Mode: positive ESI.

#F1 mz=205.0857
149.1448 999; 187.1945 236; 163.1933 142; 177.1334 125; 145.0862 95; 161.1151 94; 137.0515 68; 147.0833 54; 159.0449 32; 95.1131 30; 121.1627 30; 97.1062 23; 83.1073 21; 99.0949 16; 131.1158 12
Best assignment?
Ion formula probably C12H13O3+. This scan alone may not settle the call. Much of the strong signal is not assigned to this ion. Observed at 426 s.

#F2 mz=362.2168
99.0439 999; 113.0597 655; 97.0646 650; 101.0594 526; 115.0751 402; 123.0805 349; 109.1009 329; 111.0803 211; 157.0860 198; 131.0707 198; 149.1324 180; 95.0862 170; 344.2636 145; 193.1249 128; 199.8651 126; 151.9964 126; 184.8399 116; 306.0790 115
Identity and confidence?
C17H32NO7+; most likely C17H28O7 as [M+NH4]+. No structure assigned. Estimated probability 0.78. Observed at 426 s.
Peak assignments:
  m/z 157.0860 C8H13O3+
  m/z 149.1324 C11H17+
  m/z 131.0707 C6H11O3+
  m/z 123.0805 C8H11O+
  m/z 115.0751 C6H11O2+
  m/z 113.0597 C6H9O2+
  m/z 111.0803 C7H11O+
  m/z 109.1009 C8H13+
  m/z 101.0594 C5H9O2+
  m/z 99.0439 C5H7O2+
  m/z 97.0646 C6H9O+
  m/z 95.0862 C7H11+

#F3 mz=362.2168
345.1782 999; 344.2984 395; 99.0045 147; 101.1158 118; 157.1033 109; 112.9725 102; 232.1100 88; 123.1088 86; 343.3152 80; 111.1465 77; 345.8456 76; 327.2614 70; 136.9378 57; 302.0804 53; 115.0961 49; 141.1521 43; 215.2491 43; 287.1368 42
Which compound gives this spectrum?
The ion is C17H32NO7+. This scan alone may not settle the call. Observed at 426 s.

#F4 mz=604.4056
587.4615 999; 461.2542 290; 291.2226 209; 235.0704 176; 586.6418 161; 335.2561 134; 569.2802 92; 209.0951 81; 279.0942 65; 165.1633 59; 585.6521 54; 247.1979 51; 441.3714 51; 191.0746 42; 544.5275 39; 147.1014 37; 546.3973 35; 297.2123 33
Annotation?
Ion formula probably C31H58NO10+. This scan alone may not settle the call. Much of the strong signal is not assigned to this ion. Observed at 427 s.

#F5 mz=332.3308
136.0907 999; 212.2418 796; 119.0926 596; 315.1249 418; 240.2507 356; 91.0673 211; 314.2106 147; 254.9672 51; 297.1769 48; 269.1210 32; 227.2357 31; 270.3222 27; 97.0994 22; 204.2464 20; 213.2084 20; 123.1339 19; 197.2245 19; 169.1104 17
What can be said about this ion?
Ion formula probably C23H42N+. This scan alone may not settle the call. Much of the strong signal is not assigned to this ion. Observed at 428 s.

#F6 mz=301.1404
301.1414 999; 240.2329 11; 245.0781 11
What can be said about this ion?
The ion is C16H22NaO4+. This scan alone may not settle the call. Observed at 428 s.

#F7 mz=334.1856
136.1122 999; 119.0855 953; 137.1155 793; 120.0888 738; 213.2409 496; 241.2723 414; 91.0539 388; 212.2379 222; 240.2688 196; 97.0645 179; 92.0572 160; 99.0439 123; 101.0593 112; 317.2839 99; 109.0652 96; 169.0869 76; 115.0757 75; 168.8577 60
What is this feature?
Ion formula probably C15H28NO7+. This spectrum alone may not be enough to confirm it. Observed at 429 s.

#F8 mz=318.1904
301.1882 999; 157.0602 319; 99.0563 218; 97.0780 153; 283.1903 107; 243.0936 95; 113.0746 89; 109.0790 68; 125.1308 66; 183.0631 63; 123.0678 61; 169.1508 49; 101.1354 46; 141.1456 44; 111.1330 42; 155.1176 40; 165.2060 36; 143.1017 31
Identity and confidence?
The ion is C15H28NO6+. This scan alone may not settle the call. Estimated probability 0.97. Observed at 431 s.

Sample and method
Source: Homo sapiens
Instrument: LTQ Orbitrap Velos
Preparation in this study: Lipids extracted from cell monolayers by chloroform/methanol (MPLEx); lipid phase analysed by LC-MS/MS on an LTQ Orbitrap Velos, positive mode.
Material: hepatocarcinoma cell line cells
Method: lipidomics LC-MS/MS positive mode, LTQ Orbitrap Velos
Treatment: mock infection (no virus)
Time: 72 h
Extract: chloroform/methanol lipid phase (MPLEx)
Dataset: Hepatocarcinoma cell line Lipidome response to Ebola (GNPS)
Keywords: omics, lipidomics, Ebola
